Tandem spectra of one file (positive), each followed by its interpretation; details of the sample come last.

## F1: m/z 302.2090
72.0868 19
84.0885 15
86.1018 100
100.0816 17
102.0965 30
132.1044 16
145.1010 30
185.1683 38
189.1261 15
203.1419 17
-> Ion formula probably C14H28N3O4+. Some main peaks are unassigned, so the spectrum may be mixed. Retention time: 2.2 min.

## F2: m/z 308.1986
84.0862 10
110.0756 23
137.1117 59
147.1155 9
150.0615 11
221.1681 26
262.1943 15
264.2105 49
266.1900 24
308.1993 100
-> Ion formula probably C16H26N3O3+. This scan alone may not settle the call. Retention time: 2.4 min.

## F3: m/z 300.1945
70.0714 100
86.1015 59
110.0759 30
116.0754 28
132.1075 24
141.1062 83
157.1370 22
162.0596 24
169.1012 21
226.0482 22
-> Ion formula probably C14H26N3O4+. This scan alone may not settle the call. Some main peaks are unassigned, so the spectrum may be mixed. Retention time: 2.8 min.

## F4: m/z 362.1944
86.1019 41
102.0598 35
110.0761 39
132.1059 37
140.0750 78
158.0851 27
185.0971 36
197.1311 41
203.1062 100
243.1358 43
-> Composition C15H28N3O7+; not identified further. This scan alone may not settle the call. Retention time: 2.4 min.

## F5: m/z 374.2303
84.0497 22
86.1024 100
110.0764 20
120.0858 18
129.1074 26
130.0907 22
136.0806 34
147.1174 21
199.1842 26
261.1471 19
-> Ion formula probably C17H32N3O6+. This scan alone may not settle the call. Some main peaks are unassigned, so the spectrum may be mixed. Retention time: 2.8 min.

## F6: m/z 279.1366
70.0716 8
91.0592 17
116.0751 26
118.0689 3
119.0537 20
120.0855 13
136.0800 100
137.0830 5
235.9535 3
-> Composition C14H19N2O4+; not identified further. This scan alone may not settle the call. Some main peaks are unassigned, so the spectrum may be mixed. Retention time: 1.9 min.

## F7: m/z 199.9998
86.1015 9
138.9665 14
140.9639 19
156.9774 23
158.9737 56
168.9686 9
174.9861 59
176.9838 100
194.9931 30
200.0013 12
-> Likely inorganic or metal-containing ion. Retention time: 2.0 min.

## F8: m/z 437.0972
162.0590 37
163.0626 5
190.0538 4
208.0638 7 C10H10NO4+
230.0458 100
231.0489 14
246.0107 4
264.0206 9
282.0314 19
300.0418 3
-> Ion formula probably C20H18N2NaO8+. Retention time: 2.7 min.

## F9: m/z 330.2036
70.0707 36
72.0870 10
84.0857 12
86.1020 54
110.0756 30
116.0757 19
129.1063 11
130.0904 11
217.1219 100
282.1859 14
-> Likely formula C15H27N3O5 ([M+H]+, ion C15H28N3O5+). Some main peaks are unassigned, so the spectrum may be mixed. Retention time: 2.5 min.

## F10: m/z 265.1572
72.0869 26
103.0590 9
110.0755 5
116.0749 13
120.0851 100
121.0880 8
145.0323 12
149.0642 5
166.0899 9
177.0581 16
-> Likely formula C14H20N2O3 ([M+H]+, ion C14H21N2O3+). Some main peaks are unassigned, so the spectrum may be mixed. Retention time: 2.8 min.

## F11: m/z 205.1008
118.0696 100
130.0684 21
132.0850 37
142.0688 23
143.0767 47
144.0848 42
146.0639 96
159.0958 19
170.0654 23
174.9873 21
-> Likely formula C11H12N2O2 ([M+H]+, ion C11H13N2O2+). Some main peaks are unassigned, so the spectrum may be mixed. Retention time: 2.1 min.

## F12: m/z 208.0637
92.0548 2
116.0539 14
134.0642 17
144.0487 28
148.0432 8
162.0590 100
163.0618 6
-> Likely formula C7H13NO4S ([M+H]+, ion C7H14NO4S+). Retention time: 2.7 min.

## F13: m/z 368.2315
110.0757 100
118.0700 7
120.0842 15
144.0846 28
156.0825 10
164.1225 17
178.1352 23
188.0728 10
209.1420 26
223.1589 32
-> Likely formula C17H29N5O4 ([M+H]+, ion C17H30N5O4+). Some main peaks are unassigned, so the spectrum may be mixed. Retention time: 2.1 min.

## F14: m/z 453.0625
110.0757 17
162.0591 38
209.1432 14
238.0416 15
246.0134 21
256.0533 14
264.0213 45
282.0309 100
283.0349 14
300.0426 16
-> Tentative formulas, best first: C18H17N2O10S+ (80% of fragment height). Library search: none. Retention time: 2.7 min.

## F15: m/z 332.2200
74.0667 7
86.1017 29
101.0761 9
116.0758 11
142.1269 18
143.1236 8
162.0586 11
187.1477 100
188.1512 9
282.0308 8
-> Composition C15H30N3O5+; not identified further. This scan alone may not settle the call. Retention time: 2.8 min.

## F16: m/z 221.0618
107.0647 17
108.0729 85
120.0855 32
129.1065 8
159.0839 8
169.0692 8
170.0748 9 C9H13ClN+ (H2ClN lost)
185.0855 61 C9H14ClN2+ (HCl lost)
186.0933 100
221.0628 23 C9H15Cl2N2+ (precursor)
-> Ion formula probably C9H15Cl2N2+. This scan alone may not settle the call. Retention time: 2.0 min.

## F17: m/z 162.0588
89.0442 37
106.0705 8 C4H12NS+ (C2O2 lost)
107.0543 10 C4H11OS+ (C2HNO lost)
116.0543 100 C5H10NS+ (CH2O2 lost)
117.0591 9
133.0564 12
134.0637 32
144.0492 65 C6H10NOS+ (H2O lost)
145.0539 9
162.0594 49 C6H12NO2S+ (precursor)
-> Likely formula C6H11NO2S ([M+H]+, ion C6H12NO2S+). This scan alone may not settle the call. Retention time: 2.6 min.

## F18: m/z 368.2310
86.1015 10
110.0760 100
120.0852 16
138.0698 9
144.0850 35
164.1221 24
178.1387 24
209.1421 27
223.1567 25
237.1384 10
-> Composition C17H30N5O4+; not identified further. Some main peaks are unassigned, so the spectrum may be mixed. Retention time: 2.3 min.

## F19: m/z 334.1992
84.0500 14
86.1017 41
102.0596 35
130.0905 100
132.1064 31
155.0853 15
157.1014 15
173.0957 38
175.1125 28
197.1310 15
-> Ion formula probably C14H28N3O6+. The call may need more than this one scan. Some main peaks are unassigned, so the spectrum may be mixed. Retention time: 2.4 min.

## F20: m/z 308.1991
84.0860 7
110.0760 8
137.1113 72
220.1837 7 C13H22N3+ (C3H4O3 lost)
221.1679 28 C13H21N2O+ (C3H5NO2 lost)
262.1945 13 C15H24N3O+ (CH2O2 lost)
264.2100 47 C15H26N3O+ (CO2 lost)
265.2128 6
266.1891 25 C14H24N3O2+ (C2H2O lost)
308.1997 100 C16H26N3O3+ (precursor)
-> Likely formula C16H25N3O3 ([M+H]+, ion C16H26N3O3+). This scan alone may not settle the call. Retention time: 2.5 min.

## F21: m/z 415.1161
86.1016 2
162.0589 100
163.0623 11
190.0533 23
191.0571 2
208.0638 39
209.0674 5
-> Composition C20H19N2O8+; not identified further. Some main peaks are unassigned, so the spectrum may be mixed. Retention time: 2.7 min.

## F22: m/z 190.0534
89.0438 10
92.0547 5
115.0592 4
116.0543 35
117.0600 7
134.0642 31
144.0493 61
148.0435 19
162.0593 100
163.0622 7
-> Likely metal adduct ion. Retention time: 2.6 min.

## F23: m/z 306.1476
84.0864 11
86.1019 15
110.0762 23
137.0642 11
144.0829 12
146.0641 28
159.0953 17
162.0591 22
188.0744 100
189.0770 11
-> Formula: undetermined. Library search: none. Retention time: 2.8 min.

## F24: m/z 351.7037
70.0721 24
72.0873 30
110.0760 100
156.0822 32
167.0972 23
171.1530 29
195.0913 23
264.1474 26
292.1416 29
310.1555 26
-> Formula: undetermined. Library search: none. Retention time: 2.8 min.

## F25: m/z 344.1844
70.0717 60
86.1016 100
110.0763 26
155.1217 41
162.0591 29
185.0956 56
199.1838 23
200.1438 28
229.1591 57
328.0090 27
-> Ion formula probably C15H26N3O6+. The call may need more than this one scan. Some main peaks are unassigned, so the spectrum may be mixed. Retention time: 2.7 min.

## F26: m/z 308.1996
110.0761 7
137.1115 68
138.1135 7
220.1844 6
221.1674 26 C13H21N2O+ (C3H5NO2 lost)
262.1932 8 C15H24N3O+ (CH2O2 lost)
264.2102 48 C15H26N3O+ (CO2 lost)
265.2130 5
266.1887 22 C14H24N3O2+ (C2H2O lost)
308.1994 100 C16H26N3O3+ (precursor)
-> Likely formula C16H25N3O3 ([M+H]+, ion C16H26N3O3+). This scan alone may not settle the call. Retention time: 2.5 min.

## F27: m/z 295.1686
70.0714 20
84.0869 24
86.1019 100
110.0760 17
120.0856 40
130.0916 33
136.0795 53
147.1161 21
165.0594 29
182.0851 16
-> Composition C15H23N2O4+; not identified further. This scan alone may not settle the call. Some main peaks are unassigned, so the spectrum may be mixed. Retention time: 2.4 min.

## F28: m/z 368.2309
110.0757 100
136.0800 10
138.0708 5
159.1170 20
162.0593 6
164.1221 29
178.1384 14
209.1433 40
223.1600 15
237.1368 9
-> Composition C17H30N5O4+; not identified further. Some main peaks are unassigned, so the spectrum may be mixed. Retention time: 2.5 min.

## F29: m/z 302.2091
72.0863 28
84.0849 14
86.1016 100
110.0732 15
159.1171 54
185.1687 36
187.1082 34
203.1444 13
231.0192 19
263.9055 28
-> Likely formula C14H27N3O4 ([M+H]+, ion C14H28N3O4+). Some main peaks are unassigned, so the spectrum may be mixed. Retention time: 2.0 min.

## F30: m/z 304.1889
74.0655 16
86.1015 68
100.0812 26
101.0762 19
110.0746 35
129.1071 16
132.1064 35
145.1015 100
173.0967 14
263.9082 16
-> Ion formula probably C13H26N3O5+. Some main peaks are unassigned, so the spectrum may be mixed. Retention time: 2.3 min.

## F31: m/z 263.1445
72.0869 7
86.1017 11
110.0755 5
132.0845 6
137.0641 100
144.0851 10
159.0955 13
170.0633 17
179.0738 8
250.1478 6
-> Tentative formulas, best first: C11H23N2O3S+ (42% of fragment height). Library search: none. Retention time: 2.4 min.

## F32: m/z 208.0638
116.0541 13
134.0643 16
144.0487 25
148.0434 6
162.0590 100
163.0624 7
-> Likely formula C7H13NO4S ([M+H]+, ion C7H14NO4S+). Retention time: 2.6 min.

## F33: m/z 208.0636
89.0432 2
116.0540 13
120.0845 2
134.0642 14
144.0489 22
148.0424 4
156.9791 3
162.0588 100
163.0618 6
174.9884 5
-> Likely formula C7H13NO4S ([M+H]+, ion C7H14NO4S+). Retention time: 2.6 min.

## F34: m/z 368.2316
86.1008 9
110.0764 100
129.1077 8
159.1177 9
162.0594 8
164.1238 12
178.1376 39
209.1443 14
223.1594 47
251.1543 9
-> Composition C17H30N5O4+; not identified further. Some main peaks are unassigned, so the spectrum may be mixed. Retention time: 2.5 min.

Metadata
Species: Mus musculus
Acquired on: impact
Preparation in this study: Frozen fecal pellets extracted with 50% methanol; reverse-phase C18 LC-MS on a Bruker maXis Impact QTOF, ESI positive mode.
Run details: latitude and longitude as deposited: 32.84 N, 117.26 W; method: LC-MS C18 positive ESI, maXis Impact; infection phase: pre; treatment: Trypanosoma cruzi infection (CL+Luc); extract: 50% methanol; health: Chagas disease (infected); time: day 0 post-infection; material: feces
